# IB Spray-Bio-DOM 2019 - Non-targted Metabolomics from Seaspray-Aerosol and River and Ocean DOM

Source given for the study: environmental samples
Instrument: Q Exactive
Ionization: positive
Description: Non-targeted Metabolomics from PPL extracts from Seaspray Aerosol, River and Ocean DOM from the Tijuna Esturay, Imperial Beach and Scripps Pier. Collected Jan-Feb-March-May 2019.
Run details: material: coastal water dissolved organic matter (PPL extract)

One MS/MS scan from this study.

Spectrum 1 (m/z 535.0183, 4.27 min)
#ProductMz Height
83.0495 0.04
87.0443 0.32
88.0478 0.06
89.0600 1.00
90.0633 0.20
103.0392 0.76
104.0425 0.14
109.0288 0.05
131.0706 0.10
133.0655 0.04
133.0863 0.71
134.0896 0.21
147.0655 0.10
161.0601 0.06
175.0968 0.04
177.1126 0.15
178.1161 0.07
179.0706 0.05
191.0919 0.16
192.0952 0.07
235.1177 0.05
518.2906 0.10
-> Small ions: 147.0655 C6H11O4+, 131.0706 C6H11O3+, 103.0392 C4H7O3+, 89.0600 C4H9O2+, 87.0443 C4H7O2+. Formula: undetermined. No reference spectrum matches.
